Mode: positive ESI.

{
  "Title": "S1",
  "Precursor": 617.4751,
  "ms2": {"269.9388": 3, "289.9411": 4, "319.2242": [100, "C18H32NaO3+"], "320.2278": 24, "321.2394": [79, "C18H34NaO3+"], "322.2422": 16, "393.9659": 4, "413.9669": 5, "455.9824": 3, "475.9945": 7, "477.9862": 9, "479.2533": 4, "540.0062": 21, "558.0159": 7, "614.4417": 4, "615.5812": 5, "617.4741": [49, "C36H66NaO6+ precursor"]}
}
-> Likely formula C36H66O6 ([M+Na]+, ion C36H66NaO6+). A better scan would help confirm this. Estimated probability 0.72. Eluted at 527 s.

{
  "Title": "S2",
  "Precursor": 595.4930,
  "ms2": {"81.0717": 10, "93.0717": 5, "95.0865": 28, "97.1013": [11, "C7H13+"], "109.1017": [29, "C8H13+"], "111.1176": [5, "C8H15+"], "121.1020": [10, "C9H13+"], "123.1157": 25, "131.0846": [5, "C10H11+"], "133.0995": 6, "135.1176": [11, "C10H15+"], "137.1327": [17, "C10H17+"], "139.1115": [5, "C9H15O+"], "147.1173": [12, "C11H15+"], "149.1324": [7, "C11H17+"], "151.1123": [5, "C10H15O+"], "161.1323": [19, "C12H17+"], "163.1500": 6, "165.1281": [14, "C11H17O+"], "173.1290": 5, "177.1282": [5, "C12H17O+"], "179.1457": 6, "180.1469": 5, "193.1593": [6, "C13H21O+"], "243.2095": 9, "245.2250": 9, "261.2199": 35, "262.2258": 10, "263.2345": 16, "279.2320": [100, "C18H31O2+"], "280.2307": 20, "281.2484": [23, "C18H33O2+"], "297.2378": 8, "310.3108": 6, "593.2675": 8, "593.4786": 8}
}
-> Likely formula C36H66O6 ([M+H]+, ion C36H67O6+). Estimated probability 0.73. Eluted at 527 s.
Possible structures for C36H66O6 [M+H]+ (probability): CCCCCCC(O)CC1OC1CCCCCCCC(=O)OC(CC=CCCCCCCCC(=O)O)CCCCCC 0.07; not listed 0.93

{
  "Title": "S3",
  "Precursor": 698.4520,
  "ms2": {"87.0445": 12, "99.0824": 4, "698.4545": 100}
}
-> Likely siloxane background ion. A better scan would help confirm this. Estimated probability 0.93. Eluted at 579 s.

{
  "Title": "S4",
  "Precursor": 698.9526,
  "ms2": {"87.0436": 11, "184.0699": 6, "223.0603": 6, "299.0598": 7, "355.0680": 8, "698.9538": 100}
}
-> Likely siloxane background ion. A better scan would help confirm this. Estimated probability 0.93. Eluted at 583 s.

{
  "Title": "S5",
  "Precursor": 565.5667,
  "ms2": {"90.9775": 8, "107.9700": 5, "158.9632": 8, "162.9978": 4, "226.9495": 9, "281.2935": 13, "282.2785": [100, "C18H36NO+"], "283.2805": 21, "299.3065": [30, "C18H39N2O+"], "309.3244": 17, "310.3097": [91, "C20H40NO+"], "311.3133": 24, "312.3162": 4, "327.3327": 24, "328.3339": 5, "563.3799": 9, "565.5649": [12, "C36H73N2O2+ precursor"]}
}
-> Ion formula probably C36H73N2O2+. The call may need more than this one scan. Estimated probability 0.83. Eluted at 620 s.
Possible structures for C36H72N2O2 [M+H]+ (probability): N-[2-(hexadecanoylamino)ethyl]octadecanamide, CCCCCCCCCCCCCCCCCC(=O)NCCNC(=O)CCCCCCCCCCCCCCC 0.11; CCCCCCCCCCCCCCCC(=O)NCCN(CC)C(=O)CCCCCCCCCCCCCCC (in silico) 0.05; not listed 0.84

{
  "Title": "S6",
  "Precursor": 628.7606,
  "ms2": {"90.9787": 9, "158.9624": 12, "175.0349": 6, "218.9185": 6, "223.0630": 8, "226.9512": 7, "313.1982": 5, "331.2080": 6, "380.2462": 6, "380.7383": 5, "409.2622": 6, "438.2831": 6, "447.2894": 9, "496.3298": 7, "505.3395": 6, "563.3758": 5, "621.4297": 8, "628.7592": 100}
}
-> Likely inorganic or metal-containing ion. A better scan would help confirm this. Estimated probability 0.78. Eluted at 657 s.

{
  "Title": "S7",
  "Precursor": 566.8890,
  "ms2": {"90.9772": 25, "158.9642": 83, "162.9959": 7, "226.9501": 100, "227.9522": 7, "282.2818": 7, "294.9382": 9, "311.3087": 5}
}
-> Likely inorganic or metal-containing ion. Estimated probability 0.80. Eluted at 684 s.

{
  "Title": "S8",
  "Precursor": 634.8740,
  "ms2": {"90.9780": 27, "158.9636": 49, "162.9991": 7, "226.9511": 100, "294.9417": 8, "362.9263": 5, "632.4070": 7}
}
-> Likely inorganic or metal-containing ion. Estimated probability 0.80. Eluted at 684 s.

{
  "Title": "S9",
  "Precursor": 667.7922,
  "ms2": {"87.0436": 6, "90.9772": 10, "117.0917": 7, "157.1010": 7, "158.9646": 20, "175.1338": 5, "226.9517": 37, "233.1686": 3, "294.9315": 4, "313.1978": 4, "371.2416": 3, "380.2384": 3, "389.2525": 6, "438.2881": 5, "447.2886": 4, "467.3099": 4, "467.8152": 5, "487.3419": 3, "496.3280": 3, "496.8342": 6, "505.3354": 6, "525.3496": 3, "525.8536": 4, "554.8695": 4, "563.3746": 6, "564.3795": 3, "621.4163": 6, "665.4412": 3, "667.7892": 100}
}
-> Likely inorganic or metal-containing ion. A better scan would help confirm this. Estimated probability 0.76. Eluted at 692 s.

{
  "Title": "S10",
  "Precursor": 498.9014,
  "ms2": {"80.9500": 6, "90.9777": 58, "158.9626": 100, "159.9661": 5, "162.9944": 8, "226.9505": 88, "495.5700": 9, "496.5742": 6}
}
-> Reads as salt cluster ion (C7H3O10F6Na6+). Estimated probability 0.96. Eluted at 693 s.

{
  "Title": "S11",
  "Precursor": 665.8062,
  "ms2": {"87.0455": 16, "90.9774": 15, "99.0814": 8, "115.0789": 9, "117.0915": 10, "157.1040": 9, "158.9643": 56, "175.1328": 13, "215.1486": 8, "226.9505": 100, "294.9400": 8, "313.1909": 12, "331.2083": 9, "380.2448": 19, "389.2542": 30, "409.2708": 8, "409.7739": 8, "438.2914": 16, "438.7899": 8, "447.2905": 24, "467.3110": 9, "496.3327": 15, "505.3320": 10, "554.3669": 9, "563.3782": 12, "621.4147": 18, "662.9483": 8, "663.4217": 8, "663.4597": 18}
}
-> Likely inorganic or metal-containing ion. A better scan would help confirm this. Estimated probability 0.62. Eluted at 694 s.

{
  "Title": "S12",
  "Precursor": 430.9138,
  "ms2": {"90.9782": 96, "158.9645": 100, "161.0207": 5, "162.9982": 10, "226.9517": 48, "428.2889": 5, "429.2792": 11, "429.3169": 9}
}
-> Reads as salt cluster ion (C6H6O12Na7+). Estimated probability 0.84. Eluted at 695 s.

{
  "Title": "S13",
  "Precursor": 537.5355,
  "ms2": {"129.9864": 5, "158.9655": 4, "162.9945": 4, "226.9469": 3, "281.2962": 15, "282.2789": [100, "C18H36NO+"], "283.2844": 20, "299.3061": [20, "C18H39N2O+"], "300.3099": 7, "537.5367": [4, "C34H69N2O2+ precursor"]}
}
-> Tentatively N-[2-(hexadecanoylamino)ethyl]hexadecanamide, CCCCCCCCCCCCCCCC(=O)NCCNC(=O)CCCCCCCCCCCCCCC or a related isomer (C34H68N2O2, [M+H]+). Class: Fatty Acyls. Estimated probability 0.68. Eluted at 704 s.
Possible structures for C34H68N2O2 [M+H]+ (probability): N-[2-(hexadecanoylamino)ethyl]hexadecanamide, CCCCCCCCCCCCCCCC(=O)NCCNC(=O)CCCCCCCCCCCCCCC 0.68; not listed 0.32

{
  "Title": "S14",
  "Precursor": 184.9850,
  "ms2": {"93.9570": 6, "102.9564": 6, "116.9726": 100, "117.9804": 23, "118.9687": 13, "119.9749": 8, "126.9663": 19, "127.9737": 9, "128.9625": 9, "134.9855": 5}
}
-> Likely inorganic or metal-containing ion. Estimated probability 0.80. Eluted at 705 s.

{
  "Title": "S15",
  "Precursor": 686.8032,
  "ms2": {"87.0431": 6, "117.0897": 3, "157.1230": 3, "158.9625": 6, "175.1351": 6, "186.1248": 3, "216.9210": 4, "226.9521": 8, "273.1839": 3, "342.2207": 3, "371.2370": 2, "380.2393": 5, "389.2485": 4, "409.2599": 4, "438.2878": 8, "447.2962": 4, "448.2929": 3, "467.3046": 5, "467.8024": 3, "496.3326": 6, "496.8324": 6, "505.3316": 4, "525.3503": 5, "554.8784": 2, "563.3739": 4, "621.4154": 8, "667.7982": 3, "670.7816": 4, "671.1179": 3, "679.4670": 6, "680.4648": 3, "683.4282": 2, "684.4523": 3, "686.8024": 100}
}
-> Likely inorganic or metal-containing ion. A better scan would help confirm this. Estimated probability 0.71. Eluted at 715 s.

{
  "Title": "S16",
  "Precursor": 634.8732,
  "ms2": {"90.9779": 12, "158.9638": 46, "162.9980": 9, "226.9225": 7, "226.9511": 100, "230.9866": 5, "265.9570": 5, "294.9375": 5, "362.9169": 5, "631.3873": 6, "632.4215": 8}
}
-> Likely inorganic or metal-containing ion. Estimated probability 0.80. Eluted at 717 s.

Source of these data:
Source: Mus musculus
Mass spectrometer: maXis
Preparation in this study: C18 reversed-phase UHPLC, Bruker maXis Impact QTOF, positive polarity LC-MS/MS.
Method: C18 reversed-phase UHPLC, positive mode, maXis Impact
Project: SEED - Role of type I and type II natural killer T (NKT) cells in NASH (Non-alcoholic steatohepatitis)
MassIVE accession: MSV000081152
